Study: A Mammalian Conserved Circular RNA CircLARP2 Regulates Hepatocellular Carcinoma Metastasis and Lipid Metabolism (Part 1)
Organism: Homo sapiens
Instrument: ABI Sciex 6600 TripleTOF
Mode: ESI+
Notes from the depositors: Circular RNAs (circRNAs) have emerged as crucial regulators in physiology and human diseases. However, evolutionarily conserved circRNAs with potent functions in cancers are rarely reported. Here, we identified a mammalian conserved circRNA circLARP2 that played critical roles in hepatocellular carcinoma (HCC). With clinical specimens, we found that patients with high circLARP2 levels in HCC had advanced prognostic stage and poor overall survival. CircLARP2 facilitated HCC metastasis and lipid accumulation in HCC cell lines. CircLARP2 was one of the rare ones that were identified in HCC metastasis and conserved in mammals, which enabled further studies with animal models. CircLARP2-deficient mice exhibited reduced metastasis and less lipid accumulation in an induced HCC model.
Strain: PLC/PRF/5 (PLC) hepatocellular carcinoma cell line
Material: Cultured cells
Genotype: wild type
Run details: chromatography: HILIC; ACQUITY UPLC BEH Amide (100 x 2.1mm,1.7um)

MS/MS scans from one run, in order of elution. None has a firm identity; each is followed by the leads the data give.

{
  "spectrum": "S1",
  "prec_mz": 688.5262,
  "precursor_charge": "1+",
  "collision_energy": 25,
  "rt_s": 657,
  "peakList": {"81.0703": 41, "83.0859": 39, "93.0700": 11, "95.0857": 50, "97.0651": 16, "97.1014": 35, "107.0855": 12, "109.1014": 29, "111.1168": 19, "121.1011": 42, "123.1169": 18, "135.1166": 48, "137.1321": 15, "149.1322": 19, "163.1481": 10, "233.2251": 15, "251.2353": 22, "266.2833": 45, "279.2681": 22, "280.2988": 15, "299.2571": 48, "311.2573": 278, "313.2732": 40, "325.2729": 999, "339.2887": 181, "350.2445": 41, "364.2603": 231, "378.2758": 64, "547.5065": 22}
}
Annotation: Ion formula C38H75NO7P+; adduct and structure open.

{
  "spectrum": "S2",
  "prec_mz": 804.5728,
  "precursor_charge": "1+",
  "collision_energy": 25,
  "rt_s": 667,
  "peakList": {"81.0703": 21, "83.0859": 13, "86.0967": [47, "C5H12N+"], "95.0859": 23, "97.1013": 13, "109.1012": 12, "124.9998": 17, "184.0729": [999, "C5H15NO4P+"], "185.0765": 237, "186.0775": 159, "187.0809": 35, "385.2729": 23, "386.2771": 38, "387.2794": 24, "419.3091": 13, "605.5466": 21, "619.5646": [217, "C40H75O4+ loss of C3H8NO6P"]}
}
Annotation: Tentative composition C43H83NO10P+. Confidence 0.63.

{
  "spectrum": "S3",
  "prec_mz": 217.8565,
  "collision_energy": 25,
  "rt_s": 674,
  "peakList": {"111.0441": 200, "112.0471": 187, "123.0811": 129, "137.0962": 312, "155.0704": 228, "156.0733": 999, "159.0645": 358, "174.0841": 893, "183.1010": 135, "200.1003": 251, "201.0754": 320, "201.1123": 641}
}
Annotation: No confident match or formula.

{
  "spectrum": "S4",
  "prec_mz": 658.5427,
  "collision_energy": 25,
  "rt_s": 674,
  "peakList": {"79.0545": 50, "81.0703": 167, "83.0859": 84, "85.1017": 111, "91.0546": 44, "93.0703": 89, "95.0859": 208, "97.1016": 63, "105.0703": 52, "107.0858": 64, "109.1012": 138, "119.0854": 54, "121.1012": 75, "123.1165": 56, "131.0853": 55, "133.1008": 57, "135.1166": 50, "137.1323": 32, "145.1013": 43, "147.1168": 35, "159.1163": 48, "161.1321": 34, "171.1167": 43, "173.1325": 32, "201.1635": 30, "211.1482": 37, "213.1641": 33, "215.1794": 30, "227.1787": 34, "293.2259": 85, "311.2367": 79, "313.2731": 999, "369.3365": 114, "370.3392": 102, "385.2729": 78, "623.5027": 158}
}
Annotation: By mass alone: 135.1166 C10H15+, 133.1008 C10H13+, 131.0853 C10H11+, 123.1165 C9H15+, 121.1012 C9H13+, 119.0854 C9H11+, 109.1012 C8H13+, 107.0858 C8H11+, 105.0703 C8H9+, 97.1016 C7H13+, 95.0859 C7H11+, 93.0703 C7H9+, 85.1017 C6H13+, 83.0859 C6H11+, 81.0703 C6H9+. Candidate ion formulas, none certain: C38H76NO5S+ (score 0.13, explains 85%).

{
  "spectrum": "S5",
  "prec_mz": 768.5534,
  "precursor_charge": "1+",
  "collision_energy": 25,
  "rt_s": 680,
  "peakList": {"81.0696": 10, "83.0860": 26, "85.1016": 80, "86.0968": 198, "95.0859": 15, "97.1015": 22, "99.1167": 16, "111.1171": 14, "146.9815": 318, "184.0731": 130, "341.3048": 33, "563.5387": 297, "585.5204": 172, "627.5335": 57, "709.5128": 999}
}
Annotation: Tentative composition C43H79NO8P+. The spectrum may be mixed.

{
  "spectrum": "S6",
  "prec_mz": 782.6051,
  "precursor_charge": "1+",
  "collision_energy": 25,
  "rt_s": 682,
  "peakList": {"86.0968": [56, "C5H12N+"], "124.9997": 16, "146.9815": 66, "184.0730": [999, "C5H15NO4P+"], "355.3201": 33, "577.5181": 20, "599.4991": 58, "641.5494": [68, "C42H73O4+ loss of C3H12NO3P"], "723.4916": 45}
}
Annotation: Tentative composition C45H85NO7P+.

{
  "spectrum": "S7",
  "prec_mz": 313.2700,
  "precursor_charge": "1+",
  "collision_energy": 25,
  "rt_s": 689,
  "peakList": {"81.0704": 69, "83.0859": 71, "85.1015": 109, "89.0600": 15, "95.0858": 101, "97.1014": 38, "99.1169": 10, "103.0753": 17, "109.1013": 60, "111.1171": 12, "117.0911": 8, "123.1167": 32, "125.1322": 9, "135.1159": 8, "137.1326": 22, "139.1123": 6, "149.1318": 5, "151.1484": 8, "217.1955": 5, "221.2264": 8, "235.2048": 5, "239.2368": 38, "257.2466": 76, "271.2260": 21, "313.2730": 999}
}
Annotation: By mass alone: 111.1171 C8H15+, 109.1013 C8H13+, 103.0753 C5H11O2+, 99.1169 C7H15+, 97.1014 C7H13+, 95.0858 C7H11+, 89.0600 C4H9O2+, 85.1015 C6H13+, 83.0859 C6H11+, 81.0704 C6H9+.

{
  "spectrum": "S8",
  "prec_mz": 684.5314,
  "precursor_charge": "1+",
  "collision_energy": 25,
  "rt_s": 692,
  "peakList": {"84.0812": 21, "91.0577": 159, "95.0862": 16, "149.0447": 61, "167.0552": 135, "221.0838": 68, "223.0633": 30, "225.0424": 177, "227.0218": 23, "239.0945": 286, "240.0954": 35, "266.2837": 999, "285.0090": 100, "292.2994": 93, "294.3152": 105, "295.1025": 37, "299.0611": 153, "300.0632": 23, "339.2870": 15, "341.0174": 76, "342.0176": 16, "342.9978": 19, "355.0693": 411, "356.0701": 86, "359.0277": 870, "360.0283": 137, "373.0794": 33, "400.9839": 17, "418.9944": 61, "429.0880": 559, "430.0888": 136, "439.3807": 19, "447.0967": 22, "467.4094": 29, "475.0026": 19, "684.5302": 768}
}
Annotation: Ion formula C39H75NO6P+; adduct and structure open. Another ion of the same compound would help confirm this.

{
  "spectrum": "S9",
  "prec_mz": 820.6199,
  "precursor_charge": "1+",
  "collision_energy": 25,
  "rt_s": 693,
  "peakList": {"86.0968": 40, "124.9998": 17, "184.0729": [999, "C5H15NO4P+"], "552.3458": 10, "820.6196": [58, "precursor"]}
}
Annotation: Ion C48H87NO7P+, likely [M+H]+ of C48H86NO7P; structure open. Confidence 0.88.

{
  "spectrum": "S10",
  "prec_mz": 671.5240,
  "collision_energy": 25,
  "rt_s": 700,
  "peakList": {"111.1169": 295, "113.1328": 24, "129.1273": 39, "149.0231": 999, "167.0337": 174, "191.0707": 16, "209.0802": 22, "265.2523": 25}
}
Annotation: Candidate ion formulas, none certain: C42H71O6+ (score 0.79, explains 95%). If right, neutral C42H70O6, [M+H]+. Under C42H71O6+: main product ions: 167.0337 C8H7O4+, 149.0231 C8H5O3+, 111.1169 C8H15+.

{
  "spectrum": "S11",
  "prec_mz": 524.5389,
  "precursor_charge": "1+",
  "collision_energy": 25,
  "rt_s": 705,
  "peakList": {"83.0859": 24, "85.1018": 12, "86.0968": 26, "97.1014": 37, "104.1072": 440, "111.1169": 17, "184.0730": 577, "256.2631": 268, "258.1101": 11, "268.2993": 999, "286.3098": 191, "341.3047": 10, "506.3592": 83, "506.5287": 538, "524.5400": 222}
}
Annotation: Precursor loses H2O to 506.5287. By mass alone: 104.1072 C5H14NO+. Commonly read as 104.1072 (choline), though other structures fit.

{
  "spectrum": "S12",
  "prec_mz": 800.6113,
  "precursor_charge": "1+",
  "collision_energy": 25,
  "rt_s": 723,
  "peakList": {"86.0968": 32, "124.9998": 14, "184.0730": [999, "C5H15NO4P+"], "185.0765": 90, "186.0772": 17}
}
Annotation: Ion C45H87NO8P+, likely [M+H]+ of C45H86NO8P; structure open. Class: Glycerophospholipids. Confidence 0.93.

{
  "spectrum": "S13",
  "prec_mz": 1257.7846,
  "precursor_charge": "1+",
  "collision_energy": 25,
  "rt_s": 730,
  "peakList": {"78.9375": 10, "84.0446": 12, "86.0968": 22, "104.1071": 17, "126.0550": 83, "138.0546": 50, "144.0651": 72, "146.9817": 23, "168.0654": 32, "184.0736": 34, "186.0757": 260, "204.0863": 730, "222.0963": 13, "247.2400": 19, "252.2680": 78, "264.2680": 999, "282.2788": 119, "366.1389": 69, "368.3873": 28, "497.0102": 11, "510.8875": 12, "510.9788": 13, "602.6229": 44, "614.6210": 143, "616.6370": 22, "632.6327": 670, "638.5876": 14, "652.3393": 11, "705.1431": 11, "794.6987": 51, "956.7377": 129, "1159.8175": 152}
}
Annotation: By mass alone: 144.0651 C6H10NO3+, 126.0550 C6H8NO2+.

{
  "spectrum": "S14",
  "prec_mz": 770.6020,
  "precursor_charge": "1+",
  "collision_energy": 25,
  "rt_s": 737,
  "peakList": {"85.1005": [119, "C6H13+"], "86.0958": [197, "C5H12N+"], "99.1170": 25, "113.1323": 20, "127.1469": 13, "146.9815": [327, "C2H5NaO4P+"], "184.0729": 239, "239.2349": 14, "565.5543": [328, "C37H73O3+"], "587.5358": 117, "629.5421": 11, "711.5282": 999, "770.6015": [625, "precursor"]}
}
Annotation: Ion formula C42H86NNaO7P+; adduct and structure open. Another ion of the same compound would help confirm this. Confidence 0.98.

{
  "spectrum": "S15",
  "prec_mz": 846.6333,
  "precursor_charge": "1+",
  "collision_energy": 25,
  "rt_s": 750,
  "peakList": {"81.0702": 18, "85.1016": [61, "C6H13+"], "86.0968": [195, "C5H12N+"], "95.0859": 17, "146.9815": [353, "C2H5NaO4P+"], "164.0078": 13, "184.0731": 309, "305.2822": 10, "641.5859": 97, "661.6057": 14, "663.5674": 373, "705.5809": 19, "787.5596": [999, "C45H81NaO7P+ loss of C3H9N"], "788.5614": 11, "846.6340": [548, "precursor"]}
}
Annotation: Likely the lipid PC O-40:4 (C48H90NO7P, [M+Na]+). Another ion of the same compound would help confirm this. Confidence 0.88.

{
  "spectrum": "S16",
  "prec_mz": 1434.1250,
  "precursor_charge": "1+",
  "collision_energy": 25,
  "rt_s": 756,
  "peakList": {"79.0545": 14, "81.0702": 40, "83.0859": 36, "85.1013": 20, "95.0860": [60, "C7H11+"], "97.0650": 16, "97.1013": 30, "109.1010": 35, "111.1168": 23, "121.1007": 32, "123.1172": 23, "135.1164": 34, "149.1327": 18, "184.0725": 33, "239.2365": 21, "247.2403": 17, "265.2516": 11, "279.2694": 12, "294.3144": 44, "307.2994": [115, "C21H39O+"], "313.2730": 839, "339.2888": [999, "C21H39O3+"], "340.2937": 15, "341.2996": 28, "364.2603": 40, "367.3199": [87, "C23H43O3+"], "392.2913": 677, "448.3253": 13, "462.2957": 27, "466.3285": 34, "563.5374": 100, "589.5561": 129, "704.5556": 44, "712.5577": 12, "730.5685": 47, "748.4938": 12}
}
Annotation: Likely the lipid PE O-34:0 (C39H80NO7P, [2M+Na]+). Another ion of the same compound would help confirm this. Confidence 0.75.
